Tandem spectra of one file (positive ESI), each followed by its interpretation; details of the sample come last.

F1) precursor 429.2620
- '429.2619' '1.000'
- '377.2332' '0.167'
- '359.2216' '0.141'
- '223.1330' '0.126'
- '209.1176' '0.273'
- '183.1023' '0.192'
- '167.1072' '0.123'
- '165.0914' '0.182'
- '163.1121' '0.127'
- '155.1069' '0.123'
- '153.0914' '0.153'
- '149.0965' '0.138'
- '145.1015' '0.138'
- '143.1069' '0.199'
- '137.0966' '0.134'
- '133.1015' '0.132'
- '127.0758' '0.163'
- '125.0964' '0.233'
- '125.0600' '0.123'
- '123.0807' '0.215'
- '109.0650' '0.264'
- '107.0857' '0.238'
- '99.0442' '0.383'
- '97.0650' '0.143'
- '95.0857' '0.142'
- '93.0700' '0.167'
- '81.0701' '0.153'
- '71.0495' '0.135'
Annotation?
Best ion formula, uncertain: C24H38NaO5+. RT = 212 s.
Peak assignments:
- 429.2619 C24H38NaO5+ precursor
- 377.2332 C22H33O5+
- 359.2216 C22H31O4+
- 223.1330 C13H19O3+
- 209.1176 C12H17O3+
- 183.1023 C10H15O3+
- 167.1072 C10H15O2+
- 165.0914 C10H13O2+
- 163.1121 C11H15O+
- 155.1069 C9H15O2+
- 153.0914 C9H13O2+
- 149.0965 C10H13O+
- 145.1015 C11H13+
- 143.1069 C8H15O2+
- 137.0966 C9H13O+
- 133.1015 C10H13+
- 127.0758 C7H11O2+
- 125.0964 C8H13O+
- 125.0600 C7H9O2+
- 123.0807 C8H11O+
- 109.0650 C7H9O+
- 107.0857 C8H11+
- 99.0442 C5H7O2+
- 97.0650 C6H9O+
- 95.0857 C7H11+
- 93.0700 C7H9+
- 81.0701 C6H9+
- 71.0495 C4H7O+

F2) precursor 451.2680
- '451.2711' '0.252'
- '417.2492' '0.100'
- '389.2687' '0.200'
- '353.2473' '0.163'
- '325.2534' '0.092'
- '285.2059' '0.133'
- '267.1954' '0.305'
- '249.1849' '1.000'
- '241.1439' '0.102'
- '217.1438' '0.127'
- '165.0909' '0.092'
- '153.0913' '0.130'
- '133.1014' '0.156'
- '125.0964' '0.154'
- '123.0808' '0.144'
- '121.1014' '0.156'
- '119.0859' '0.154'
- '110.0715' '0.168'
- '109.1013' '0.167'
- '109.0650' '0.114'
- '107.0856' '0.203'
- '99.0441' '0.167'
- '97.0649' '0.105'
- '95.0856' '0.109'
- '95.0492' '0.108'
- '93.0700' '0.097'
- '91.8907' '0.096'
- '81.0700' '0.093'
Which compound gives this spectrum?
Small ions: 153.0913 C9H13O2+, 133.1014 C10H13+, 125.0964 C8H13O+, 123.0808 C8H11O+, 121.1014 C9H13+, 119.0859 C9H11+, 110.0715 C5H8N3+, 109.1013 C8H13+, 109.0650 C7H9O+, 107.0856 C8H11+, 99.0441 C5H7O2+, 97.0649 C6H9O+, 95.0856 C7H11+, 95.0492 C6H7O+, 93.0700 C7H9+, 81.0700 C6H9+. Commonly read as 110.0715 (histidine immonium), though other structures fit. RT = 219 s

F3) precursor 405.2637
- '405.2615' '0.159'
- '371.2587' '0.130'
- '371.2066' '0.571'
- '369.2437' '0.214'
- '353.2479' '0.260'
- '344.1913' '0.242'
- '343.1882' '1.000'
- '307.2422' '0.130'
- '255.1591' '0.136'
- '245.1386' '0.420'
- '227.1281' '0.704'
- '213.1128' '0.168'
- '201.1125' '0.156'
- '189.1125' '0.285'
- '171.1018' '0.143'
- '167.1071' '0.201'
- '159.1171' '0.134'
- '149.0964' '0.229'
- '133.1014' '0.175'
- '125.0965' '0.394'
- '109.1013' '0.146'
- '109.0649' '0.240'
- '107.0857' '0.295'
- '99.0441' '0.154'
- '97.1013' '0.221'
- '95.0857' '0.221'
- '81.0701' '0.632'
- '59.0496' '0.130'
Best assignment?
Best ion formula, uncertain: C24H37O5+. RT = 227 s.
Peak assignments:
- 405.2615 C24H37O5+ precursor
- 369.2437 C24H33O3+
- 307.2422 C23H31+
- 255.1591 C14H23O4+
- 245.1386 C12H21O5+
- 227.1281 C12H19O4+
- 213.1128 C11H17O4+
- 201.1125 C10H17O4+
- 189.1125 C9H17O4+
- 171.1018 C9H15O3+
- 167.1071 C10H15O2+
- 159.1171 C12H15+
- 149.0964 C10H13O+
- 133.1014 C10H13+
- 125.0965 C8H13O+
- 109.1013 C8H13+
- 109.0649 C7H9O+
- 107.0857 C8H11+
- 99.0441 C5H7O2+
- 97.1013 C7H13+
- 95.0857 C7H11+
- 81.0701 C6H9+
- 59.0496 C3H7O+

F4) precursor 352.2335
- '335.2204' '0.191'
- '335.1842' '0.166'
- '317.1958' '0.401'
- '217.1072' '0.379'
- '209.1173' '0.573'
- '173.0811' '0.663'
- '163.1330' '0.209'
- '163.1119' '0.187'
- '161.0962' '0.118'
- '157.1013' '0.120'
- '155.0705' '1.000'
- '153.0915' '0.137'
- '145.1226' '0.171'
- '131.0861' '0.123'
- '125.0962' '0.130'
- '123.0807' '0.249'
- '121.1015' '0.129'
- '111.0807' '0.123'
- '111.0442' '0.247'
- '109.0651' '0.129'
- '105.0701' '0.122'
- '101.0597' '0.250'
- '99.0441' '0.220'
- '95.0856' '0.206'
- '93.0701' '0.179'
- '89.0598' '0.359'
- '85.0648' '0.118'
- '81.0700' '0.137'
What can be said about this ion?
Best ion formula, uncertain: C16H34NO7+. RT = 238 s.
Peak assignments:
- 317.1958 C16H29O6+
- 173.0811 C8H13O4+
- 163.1330 C8H19O3+
- 163.1119 C11H15O+
- 161.0962 C11H13O+
- 157.1013 C12H13+
- 155.0705 C8H11O3+
- 153.0915 C9H13O2+
- 145.1226 C8H17O2+
- 131.0861 C10H11+
- 125.0962 C8H13O+
- 123.0807 C8H11O+
- 121.1015 C9H13+
- 111.0807 C7H11O+
- 111.0442 C6H7O2+
- 109.0651 C7H9O+
- 105.0701 C8H9+
- 101.0597 C5H9O2+
- 99.0441 C5H7O2+
- 95.0856 C7H11+
- 93.0701 C7H9+
- 89.0598 C4H9O2+
- 85.0648 C5H9O+
- 81.0700 C6H9+
Candidates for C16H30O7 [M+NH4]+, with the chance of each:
- 6-[2-[2-(2-butoxyethoxy)ethoxy]ethoxy]-6-oxohexanoic acid, CCCCOCCOCCOCCOC(=O)CCCCC(=O)O: 20%
- something else: 80%

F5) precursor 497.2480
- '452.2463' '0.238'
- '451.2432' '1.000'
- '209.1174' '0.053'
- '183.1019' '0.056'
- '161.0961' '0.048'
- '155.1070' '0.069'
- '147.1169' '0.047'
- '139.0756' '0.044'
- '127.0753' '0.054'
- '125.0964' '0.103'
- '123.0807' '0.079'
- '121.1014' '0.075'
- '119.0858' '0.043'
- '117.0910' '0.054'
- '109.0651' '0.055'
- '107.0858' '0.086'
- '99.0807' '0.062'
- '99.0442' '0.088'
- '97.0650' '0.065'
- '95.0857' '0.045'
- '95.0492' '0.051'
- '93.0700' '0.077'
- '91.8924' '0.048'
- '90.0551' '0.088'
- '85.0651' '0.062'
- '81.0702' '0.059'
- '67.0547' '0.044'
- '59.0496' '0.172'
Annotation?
Mass differences fit CH2O2 to 451.2432. Small ions: 155.1070 C9H15O2+, 127.0753 C7H11O2+, 125.0964 C8H13O+, 123.0807 C8H11O+, 121.1014 C9H13+, 117.0910 C6H13O2+, 109.0651 C7H9O+, 107.0858 C8H11+, 99.0807 C6H11O+, 99.0442 C5H7O2+, 97.0650 C6H9O+, 95.0492 C6H7O+, 93.0700 C7H9+, 90.0551 C3H8NO2+, 85.0651 C5H9O+, 81.0702 C6H9+, 59.0496 C3H7O+. Formula candidates: C28H37N2O4S+ (score 0.48, explains 92%). RT = 243 s

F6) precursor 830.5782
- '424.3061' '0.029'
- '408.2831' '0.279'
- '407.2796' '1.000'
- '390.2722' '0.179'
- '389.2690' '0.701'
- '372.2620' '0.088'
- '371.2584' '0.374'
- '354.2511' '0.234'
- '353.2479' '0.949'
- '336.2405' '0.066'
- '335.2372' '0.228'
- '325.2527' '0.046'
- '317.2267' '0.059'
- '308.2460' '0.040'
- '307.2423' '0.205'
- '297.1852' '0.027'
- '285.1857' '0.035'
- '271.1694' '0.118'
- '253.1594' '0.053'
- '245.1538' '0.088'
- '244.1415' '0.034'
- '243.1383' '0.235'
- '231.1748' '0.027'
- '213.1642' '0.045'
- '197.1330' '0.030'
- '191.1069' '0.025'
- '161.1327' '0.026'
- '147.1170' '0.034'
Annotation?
[2M+NH4]+ of C24H38O5; best candidate, uncertain: 7-Ketodeoxycholic acid, CC(CCC(=O)O)C1CCC2C3C(=O)CC4CC(O)CCC4(C)C3CC(O)C12C. Likely class: Steroids and steroid derivatives. Another ion of the same compound would help confirm this. RT = 244 s.
Peak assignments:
- 407.2796 C24H39O5+
- 389.2690 C24H37O4+
- 371.2584 C24H35O3+
- 353.2479 C24H33O2+
- 335.2372 C24H31O+
- 325.2527 C23H33O+
- 317.2267 C24H29+
- 307.2423 C23H31+
- 271.1694 C18H23O2+
- 253.1594 C18H21O+
- 245.1538 C16H21O2+
- 243.1383 C16H19O2+
- 213.1642 C16H21+

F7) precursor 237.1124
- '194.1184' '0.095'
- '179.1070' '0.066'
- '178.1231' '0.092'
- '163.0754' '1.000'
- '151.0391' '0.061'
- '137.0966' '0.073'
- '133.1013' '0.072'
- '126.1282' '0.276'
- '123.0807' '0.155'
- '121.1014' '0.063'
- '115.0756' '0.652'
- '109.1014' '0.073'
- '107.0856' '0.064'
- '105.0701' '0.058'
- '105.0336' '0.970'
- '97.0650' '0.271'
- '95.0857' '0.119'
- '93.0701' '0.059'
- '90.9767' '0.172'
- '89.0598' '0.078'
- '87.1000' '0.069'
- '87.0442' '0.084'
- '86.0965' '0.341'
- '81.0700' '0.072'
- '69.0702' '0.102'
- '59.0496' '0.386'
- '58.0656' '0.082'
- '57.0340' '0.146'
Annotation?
Small ions: 137.0966 C9H13O+, 133.1013 C10H13+, 123.0807 C8H11O+, 121.1014 C9H13+, 115.0756 C6H11O2+, 109.1014 C8H13+, 107.0856 C8H11+, 105.0701 C8H9+, 97.0650 C6H9O+, 95.0857 C7H11+, 93.0701 C7H9+, 89.0598 C4H9O2+, 87.0442 C4H7O2+, 86.0965 C5H12N+, 81.0700 C6H9+, 69.0702 C5H9+, 59.0496 C3H7O+, 58.0656 C3H8N+, 57.0340 C3H5O+. Commonly read as 86.0965 (leucine or isoleucine immonium), though other structures fit. RT = 248 s

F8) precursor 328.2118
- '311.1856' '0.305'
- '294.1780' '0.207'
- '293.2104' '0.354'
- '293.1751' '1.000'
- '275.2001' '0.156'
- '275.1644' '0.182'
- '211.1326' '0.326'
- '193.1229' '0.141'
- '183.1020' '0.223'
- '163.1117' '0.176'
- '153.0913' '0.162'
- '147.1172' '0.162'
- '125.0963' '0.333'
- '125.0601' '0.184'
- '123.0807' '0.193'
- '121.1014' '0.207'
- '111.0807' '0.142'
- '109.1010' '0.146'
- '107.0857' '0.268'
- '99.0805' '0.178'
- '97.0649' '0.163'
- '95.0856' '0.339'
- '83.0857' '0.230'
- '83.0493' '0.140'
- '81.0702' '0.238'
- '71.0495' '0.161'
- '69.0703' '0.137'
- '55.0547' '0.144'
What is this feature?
Best ion formula, uncertain: C17H30NO5+. RT = 248 s.
Peak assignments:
- 311.1856 C17H27O5+
- 293.1751 C17H25O4+
- 275.1644 C17H23O3+
- 211.1326 C12H19O3+
- 193.1229 C12H17O2+
- 183.1020 C10H15O3+
- 163.1117 C11H15O+
- 153.0913 C9H13O2+
- 147.1172 C11H15+
- 125.0963 C8H13O+
- 125.0601 C7H9O2+
- 123.0807 C8H11O+
- 121.1014 C9H13+
- 111.0807 C7H11O+
- 109.1010 C8H13+
- 107.0857 C8H11+
- 99.0805 C6H11O+
- 97.0649 C6H9O+
- 95.0856 C7H11+
- 83.0857 C6H11+
- 83.0493 C5H7O+
- 81.0702 C6H9+
- 71.0495 C4H7O+
- 69.0703 C5H9+
- 55.0547 C4H7+

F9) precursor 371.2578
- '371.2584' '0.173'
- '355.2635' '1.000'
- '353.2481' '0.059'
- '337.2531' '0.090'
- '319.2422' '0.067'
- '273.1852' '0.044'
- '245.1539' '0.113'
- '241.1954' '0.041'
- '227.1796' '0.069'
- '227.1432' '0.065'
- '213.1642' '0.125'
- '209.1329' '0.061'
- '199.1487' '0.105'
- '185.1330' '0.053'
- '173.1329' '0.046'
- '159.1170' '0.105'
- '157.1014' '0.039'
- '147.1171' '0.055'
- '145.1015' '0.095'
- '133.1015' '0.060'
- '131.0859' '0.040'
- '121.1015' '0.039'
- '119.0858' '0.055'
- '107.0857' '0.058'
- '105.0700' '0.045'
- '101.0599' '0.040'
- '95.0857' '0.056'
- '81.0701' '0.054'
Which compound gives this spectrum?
Ion formula C24H35O3+; adduct and structure open. RT = 258 s

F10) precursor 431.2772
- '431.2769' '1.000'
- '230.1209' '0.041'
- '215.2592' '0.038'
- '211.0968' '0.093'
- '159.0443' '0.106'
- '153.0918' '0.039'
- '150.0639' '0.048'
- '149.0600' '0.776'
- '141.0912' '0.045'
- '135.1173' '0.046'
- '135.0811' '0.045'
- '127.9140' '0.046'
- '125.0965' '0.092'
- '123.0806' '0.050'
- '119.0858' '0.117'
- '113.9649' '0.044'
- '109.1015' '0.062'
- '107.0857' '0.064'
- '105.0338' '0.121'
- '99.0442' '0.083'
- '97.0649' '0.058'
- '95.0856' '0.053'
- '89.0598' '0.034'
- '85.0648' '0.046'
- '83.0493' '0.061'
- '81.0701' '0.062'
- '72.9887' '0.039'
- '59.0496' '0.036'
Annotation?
Best ion formula, uncertain: C24H40NaO5+. Another ion of the same compound would help confirm this. RT = 260 s.
Peak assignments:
- 431.2769 C24H40NaO5+ precursor
- 211.0968 C11H15O4+
- 159.0443 C10H7O2+
- 153.0918 C9H13O2+
- 149.0600 C9H9O2+
- 141.0912 C8H13O2+
- 135.1173 C10H15+
- 135.0811 C9H11O+
- 125.0965 C8H13O+
- 123.0806 C8H11O+
- 119.0858 C9H11+
- 109.1015 C8H13+
- 107.0857 C8H11+
- 105.0338 C7H5O+
- 99.0442 C5H7O2+
- 97.0649 C6H9O+
- 95.0856 C7H11+
- 85.0648 C5H9O+
- 83.0493 C5H7O+
- 81.0701 C6H9+
- 59.0496 C3H7O+

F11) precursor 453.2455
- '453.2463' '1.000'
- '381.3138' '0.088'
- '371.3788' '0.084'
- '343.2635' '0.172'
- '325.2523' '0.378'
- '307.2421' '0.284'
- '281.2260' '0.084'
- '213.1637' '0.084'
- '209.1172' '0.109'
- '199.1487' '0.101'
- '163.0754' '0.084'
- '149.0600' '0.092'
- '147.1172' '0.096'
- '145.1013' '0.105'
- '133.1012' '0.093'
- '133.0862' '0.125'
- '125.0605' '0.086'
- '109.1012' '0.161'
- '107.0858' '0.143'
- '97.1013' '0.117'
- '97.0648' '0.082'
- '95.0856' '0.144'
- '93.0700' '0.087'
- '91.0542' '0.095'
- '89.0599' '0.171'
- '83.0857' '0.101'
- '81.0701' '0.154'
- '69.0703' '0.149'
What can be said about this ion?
Small ions: 147.1172 C11H15+, 145.1013 C11H13+, 133.1012 C10H13+, 133.0862 C6H13O3+, 109.1012 C8H13+, 107.0858 C8H11+, 97.1013 C7H13+, 97.0648 C6H9O+, 95.0856 C7H11+, 93.0700 C7H9+, 91.0542 C7H7+, 89.0599 C4H9O2+, 83.0857 C6H11+, 81.0701 C6H9+, 69.0703 C5H9+. Commonly read as 133.0862 (polyethylene glycol unit), 91.0542 (benzyl or tropylium), 89.0599 (polyethylene glycol unit), though other structures fit. RT = 265 s

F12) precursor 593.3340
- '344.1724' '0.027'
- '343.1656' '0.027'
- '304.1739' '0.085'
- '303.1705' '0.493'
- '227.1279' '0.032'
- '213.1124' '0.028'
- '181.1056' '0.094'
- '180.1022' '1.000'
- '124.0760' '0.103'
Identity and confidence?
[M+H]+ of C33H44N4O6; best candidate, uncertain: Urobilinogen, CCC1=C(C)C(Cc2[nH]c(Cc3[nH]c(CC4NC(=O)C(C)=C4CC)c(C)c3CCC(=O)O)c(CCC(=O)O)c2C)NC1=O. RT = 269 s.
Peak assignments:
- 303.1705 C17H23N2O3+
- 180.1022 C10H14NO2+
- 124.0760 C7H10NO+
Candidates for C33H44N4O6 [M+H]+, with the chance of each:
- Urobilinogen, CCC1=C(C)C(Cc2[nH]c(Cc3[nH]c(CC4NC(=O)C(C)=C4CC)c(C)c3CCC(=O)O)c(CCC(=O)O)c2C)NC1=O: 64%
- CCC1=C(C)C(Cc2[nH]c(Cc3[nH]c(CC4NC(=O)C(CC)=C4C)c(C)c3CCC(=O)O)c(CCC(=O)O)c2C)NC1=O: 6%
- something else: 30%

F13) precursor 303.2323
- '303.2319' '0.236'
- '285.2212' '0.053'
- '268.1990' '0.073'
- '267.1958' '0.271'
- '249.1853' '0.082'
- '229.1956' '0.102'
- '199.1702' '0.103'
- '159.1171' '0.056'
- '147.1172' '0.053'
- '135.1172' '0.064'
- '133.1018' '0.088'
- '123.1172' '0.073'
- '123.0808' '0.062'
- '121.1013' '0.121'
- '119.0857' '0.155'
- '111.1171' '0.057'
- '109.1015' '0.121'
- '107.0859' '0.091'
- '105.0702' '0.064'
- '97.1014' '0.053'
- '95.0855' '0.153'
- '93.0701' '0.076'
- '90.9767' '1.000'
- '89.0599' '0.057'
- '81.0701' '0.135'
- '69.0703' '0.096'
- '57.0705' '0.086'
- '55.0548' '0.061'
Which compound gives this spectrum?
Ion formula C20H31O2+; adduct and structure open. Much of the strong signal is not assigned to this ion. RT = 276 s

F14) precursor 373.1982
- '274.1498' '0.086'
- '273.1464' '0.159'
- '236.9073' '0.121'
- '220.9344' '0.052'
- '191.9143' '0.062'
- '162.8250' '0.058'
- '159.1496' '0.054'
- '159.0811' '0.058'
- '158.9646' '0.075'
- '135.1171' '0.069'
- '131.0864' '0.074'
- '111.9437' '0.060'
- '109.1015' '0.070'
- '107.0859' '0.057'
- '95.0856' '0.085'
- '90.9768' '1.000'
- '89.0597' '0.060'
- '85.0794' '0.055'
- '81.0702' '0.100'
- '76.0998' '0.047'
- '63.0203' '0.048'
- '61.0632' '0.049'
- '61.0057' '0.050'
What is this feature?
Ion formula C20H30NaO5+; adduct and structure open. A better scan would help confirm this. Much of the strong signal is not assigned to this ion. RT = 280 s

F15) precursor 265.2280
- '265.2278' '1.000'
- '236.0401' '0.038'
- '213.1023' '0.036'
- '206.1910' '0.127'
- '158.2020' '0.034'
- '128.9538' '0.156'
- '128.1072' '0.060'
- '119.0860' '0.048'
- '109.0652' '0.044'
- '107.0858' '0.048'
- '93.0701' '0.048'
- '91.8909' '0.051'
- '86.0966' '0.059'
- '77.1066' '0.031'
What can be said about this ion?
Small ions: 128.1072 C7H14NO+, 119.0860 C9H11+, 109.0652 C7H9O+, 107.0858 C8H11+, 93.0701 C7H9+, 86.0966 C5H12N+. Commonly read as 86.0966 (leucine or isoleucine immonium), though other structures fit. RT = 297 s

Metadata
Sample origin: Homo sapiens
Instrument: Q Exactive
Study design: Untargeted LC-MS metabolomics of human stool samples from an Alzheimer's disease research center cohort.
Material: stool
Data set: U19 Stanford ADRC Samples
Keywords: metabolomics, stool samples
